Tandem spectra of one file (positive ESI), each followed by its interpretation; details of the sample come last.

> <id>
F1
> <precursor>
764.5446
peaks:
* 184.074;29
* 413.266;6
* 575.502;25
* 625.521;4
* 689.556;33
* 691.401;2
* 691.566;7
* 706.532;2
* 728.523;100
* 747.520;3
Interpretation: Ion formula probably C40H79NO10P+. (p = 0.65). Retention time: 5.4 min.
Fragment ions: 728.523: C40H75NO8P+ (2 H2O lost); 575.502: C37H67O4+ (C3H12NO6P lost); 413.266: C19H42O7P+; 184.074: C5H15NO4P+

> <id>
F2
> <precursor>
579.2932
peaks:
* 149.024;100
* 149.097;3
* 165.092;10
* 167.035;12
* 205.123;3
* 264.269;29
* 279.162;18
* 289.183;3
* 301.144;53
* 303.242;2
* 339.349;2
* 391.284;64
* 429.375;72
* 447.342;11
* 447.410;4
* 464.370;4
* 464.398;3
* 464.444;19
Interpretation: Ion formula probably C32H44NaO8+. Another ion of the same compound would help confirm this. (p = 0.51). Retention time: 5.4 min.
Fragment ions: 301.144: C18H21O4+; 167.035: C8H7O4+; 165.092: C10H13O2+; 149.024: C8H5O3+

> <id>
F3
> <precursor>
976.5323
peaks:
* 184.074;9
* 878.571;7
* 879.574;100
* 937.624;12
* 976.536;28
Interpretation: Ion formula probably C53H80NNaO12P+. Another ion of the same compound would help confirm this. Some main peaks are unassigned, so the spectrum may be mixed. Retention time: 5.5 min.

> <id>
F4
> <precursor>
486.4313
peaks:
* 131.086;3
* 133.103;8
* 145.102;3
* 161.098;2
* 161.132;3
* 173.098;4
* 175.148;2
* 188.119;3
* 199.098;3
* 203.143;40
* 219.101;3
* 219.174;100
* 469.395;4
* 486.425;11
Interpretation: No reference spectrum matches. Tentative formulas, best first: C32H56NO2+ (score 0.76, explains 68%). If right, neutral C32H55NO2, [M+H]+. If C32H56NO2+: fragment formulas: 219.174 C15H23O+, 203.143 C14H19O+. Retention time: 5.7 min.

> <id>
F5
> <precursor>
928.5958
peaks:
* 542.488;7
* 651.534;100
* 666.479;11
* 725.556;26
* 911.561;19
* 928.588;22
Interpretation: Tentatively the lipid PI 40:6 (C49H83O13P, [M+NH4]+). (p = 0.57). Retention time: 5.8 min.
Fragment ions: 928.588: C49H87NO13P+ precursor; 911.561: C49H84O13P+ (NH3 lost); 725.556: C42H77O9+

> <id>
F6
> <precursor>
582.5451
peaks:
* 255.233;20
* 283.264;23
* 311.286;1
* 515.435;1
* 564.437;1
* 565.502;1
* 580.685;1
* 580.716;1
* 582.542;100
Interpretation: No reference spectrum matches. Tentative formulas, best first: C36H72NO4+ (score 0.68, explains 64%). If C36H72NO4+: main product ions: 283.264 C18H35O2+, 255.233 C16H31O2+. Retention time: 5.8 min.

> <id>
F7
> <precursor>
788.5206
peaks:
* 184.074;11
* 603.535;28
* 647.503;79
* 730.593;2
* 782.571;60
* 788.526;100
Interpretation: Ion formula C45H75NO8P+; adduct and structure open. Retention time: 5.9 min.

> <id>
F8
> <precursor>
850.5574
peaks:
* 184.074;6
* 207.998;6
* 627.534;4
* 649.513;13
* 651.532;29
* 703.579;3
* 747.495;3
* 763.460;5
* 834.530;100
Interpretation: Ion formula probably C47H81NO10P+. (p = 0.63). Retention time: 5.9 min.
Fragment ions: 834.530: C46H77NO10P+ (CH4 lost); 763.460: C42H68O10P+ (C5H13N lost); 184.074: C5H15NO4P+

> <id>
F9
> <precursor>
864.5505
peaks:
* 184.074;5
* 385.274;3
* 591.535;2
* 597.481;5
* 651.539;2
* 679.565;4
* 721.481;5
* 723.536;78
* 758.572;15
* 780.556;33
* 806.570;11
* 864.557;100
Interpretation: Ion formula probably C51H79NO8P+. (p = 0.82). Retention time: 6.1 min.
Fragment ions: 864.557: C51H79NO8P+ precursor; 780.556: C51H74NO5+ (H5O3P lost); 758.572: C49H76NO5+ (C2H3O3P lost); 723.536: C49H71O4+ (C2H8NO4P lost); 679.565: C45H75O4+ (C6H4NO4P lost); 184.074: C5H15NO4P+

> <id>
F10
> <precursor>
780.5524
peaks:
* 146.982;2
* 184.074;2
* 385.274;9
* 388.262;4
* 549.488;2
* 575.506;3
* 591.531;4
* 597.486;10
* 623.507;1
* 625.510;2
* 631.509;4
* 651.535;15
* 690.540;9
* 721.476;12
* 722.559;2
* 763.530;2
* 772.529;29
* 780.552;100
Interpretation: Ion formula C42H80NNaO8P+; adduct and structure open. Likely class: Glycerophospholipids. Another ion of the same compound would help confirm this. (p = 0.94). Retention time: 6.2 min.
Fragment ions: 780.552: C42H80NNaO8P+ precursor; 763.530: C42H77NaO8P+ (NH3 lost); 721.476: C39H71NaO8P+ (C3H9N lost); 623.507: C41H67O4+ (CH13NNaO4P lost); 575.506: C37H67O4+; 146.982: C2H5NaO4P+

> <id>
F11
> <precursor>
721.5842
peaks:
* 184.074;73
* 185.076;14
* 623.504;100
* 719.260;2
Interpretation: Ion formula probably C39H82N2O7P+. (p = 0.81). Retention time: 6.2 min.
Fragment ions: 623.504: C34H72O7P+ (C5H10N2 lost); 184.074: C5H15NO4P+

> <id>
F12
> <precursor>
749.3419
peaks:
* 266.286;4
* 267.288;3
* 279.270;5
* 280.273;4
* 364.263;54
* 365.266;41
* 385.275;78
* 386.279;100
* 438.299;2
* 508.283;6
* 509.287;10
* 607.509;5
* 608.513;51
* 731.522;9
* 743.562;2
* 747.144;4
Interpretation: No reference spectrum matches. Formula: undetermined. Retention time: 6.5 min.

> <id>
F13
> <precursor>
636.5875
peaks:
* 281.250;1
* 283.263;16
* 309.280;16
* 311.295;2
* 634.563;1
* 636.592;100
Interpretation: C40H78NO4+; most likely C40H78NO4 as [M]+. No structure assigned. (p = 0.86). Retention time: 6.5 min.
Candidates for C40H78NO4 [M]+, with the chance of each: CCCCCCCCC=CCCCCCCCC(=O)OCC[N+](C)(C)CCOC(=O)CCCCCCCCCCCCCCC (in silico): 0.21; other: 0.79
Fragment ions: 636.592: C40H78NO4+ precursor; 311.295: C20H39O2+; 309.280: C20H37O2+; 283.263: C18H35O2+; 281.250: C18H33O2+

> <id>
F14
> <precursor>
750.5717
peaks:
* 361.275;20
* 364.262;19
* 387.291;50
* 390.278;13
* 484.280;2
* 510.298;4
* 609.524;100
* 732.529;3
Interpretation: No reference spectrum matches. Tentative formulas, best first: C42H82NNaO6P+ (score 0.11, explains 92%). Retention time: 6.6 min.

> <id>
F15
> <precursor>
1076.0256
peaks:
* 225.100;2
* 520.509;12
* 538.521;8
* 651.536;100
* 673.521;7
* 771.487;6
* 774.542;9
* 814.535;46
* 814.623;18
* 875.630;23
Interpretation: Ion formula probably C68H135N2O6+. Another ion of the same compound would help confirm this. Some main peaks are unassigned, so the spectrum may be mixed. Retention time: 6.8 min.

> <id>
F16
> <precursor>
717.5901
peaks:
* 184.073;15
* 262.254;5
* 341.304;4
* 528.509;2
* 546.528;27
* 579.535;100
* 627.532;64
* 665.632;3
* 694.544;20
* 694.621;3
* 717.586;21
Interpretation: Ion formula probably C40H82N2O6P+. Retention time: 6.9 min.

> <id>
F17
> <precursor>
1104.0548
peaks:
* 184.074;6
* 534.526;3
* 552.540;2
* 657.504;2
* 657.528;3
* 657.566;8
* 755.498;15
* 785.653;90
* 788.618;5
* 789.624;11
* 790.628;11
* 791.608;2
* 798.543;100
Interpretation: Ion formula probably C70H139N2O6+. This scan alone may not settle the call. Some main peaks are unassigned, so the spectrum may be mixed. Retention time: 7.2 min.

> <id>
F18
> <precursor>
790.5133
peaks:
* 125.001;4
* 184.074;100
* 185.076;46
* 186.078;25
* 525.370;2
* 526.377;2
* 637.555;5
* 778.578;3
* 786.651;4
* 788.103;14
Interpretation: Probably PE O-38:5, C43H78NO7P, as [M+K]+. Another ion of the same compound would help confirm this. (p = 0.84). Retention time: 7.2 min.

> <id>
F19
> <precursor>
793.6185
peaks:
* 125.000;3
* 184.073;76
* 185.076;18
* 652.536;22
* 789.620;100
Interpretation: Ion formula probably C46H86N2O6P+. Retention time: 7.2 min.

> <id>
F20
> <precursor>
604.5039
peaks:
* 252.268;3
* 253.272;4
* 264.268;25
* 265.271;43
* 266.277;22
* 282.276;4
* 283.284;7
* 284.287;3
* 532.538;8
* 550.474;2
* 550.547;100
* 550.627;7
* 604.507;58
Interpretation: Ion formula probably C36H71KNO3+. Another ion of the same compound would help confirm this. Some main peaks are unassigned, so the spectrum may be mixed. Retention time: 7.4 min.

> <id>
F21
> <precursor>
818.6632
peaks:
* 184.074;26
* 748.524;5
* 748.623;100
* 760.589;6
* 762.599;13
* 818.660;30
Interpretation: C46H93NO8P+; most likely C46H92NO8P as [M+H]+. No structure assigned. (p = 0.70). Retention time: 7.5 min.
Fragment ions: 818.660: C46H93NO8P+ precursor; 762.599: C42H85NO8P+ (C4H8 lost); 760.589: C42H83NO8P+ (C4H10 lost); 748.623: C42H87NO7P+ (C4H6O lost); 184.074: C5H15NO4P+

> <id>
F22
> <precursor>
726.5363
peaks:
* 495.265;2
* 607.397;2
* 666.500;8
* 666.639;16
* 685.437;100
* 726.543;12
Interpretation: Ion formula C39H78NNaO7P+; adduct and structure open. Another ion of the same compound would help confirm this. Some main peaks are unassigned, so the spectrum may be mixed. Retention time: 7.6 min.

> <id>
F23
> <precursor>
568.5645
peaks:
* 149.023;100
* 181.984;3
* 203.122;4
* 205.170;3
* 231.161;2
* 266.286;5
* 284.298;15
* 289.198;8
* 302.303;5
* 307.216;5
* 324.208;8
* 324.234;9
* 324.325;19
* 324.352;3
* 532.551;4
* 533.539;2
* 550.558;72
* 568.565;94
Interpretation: Ion formula C36H74NO3+; adduct and structure open. Retention time: 7.6 min.

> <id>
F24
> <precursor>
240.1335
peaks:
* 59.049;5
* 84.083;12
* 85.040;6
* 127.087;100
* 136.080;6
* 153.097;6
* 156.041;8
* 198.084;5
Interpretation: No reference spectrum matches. Tentative formulas, best first: C11H18N3O3+ (score 0.48, explains 63%). By mass alone: 127.087 C6H11N2O+, 85.040 C3H5N2O+, 59.049 C3H7O+. Retention time: 7.8 min.

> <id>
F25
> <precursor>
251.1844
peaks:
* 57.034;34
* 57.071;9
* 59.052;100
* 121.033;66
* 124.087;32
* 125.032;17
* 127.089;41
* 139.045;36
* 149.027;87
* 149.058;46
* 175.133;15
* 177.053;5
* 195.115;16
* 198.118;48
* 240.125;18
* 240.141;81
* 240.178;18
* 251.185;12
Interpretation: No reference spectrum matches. Formula: undetermined. By mass alone: 124.087 C6H10N3+, 57.071 C4H9+. Retention time: 7.8 min.

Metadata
Source: Mus musculus
Run details: sex: female; genotype: ABCA1/ABCG1 double knockout, macrophage specific (LysM Cre); material: retinal tissue; method: QTOF positive mode; time: 1 year old
Dataset: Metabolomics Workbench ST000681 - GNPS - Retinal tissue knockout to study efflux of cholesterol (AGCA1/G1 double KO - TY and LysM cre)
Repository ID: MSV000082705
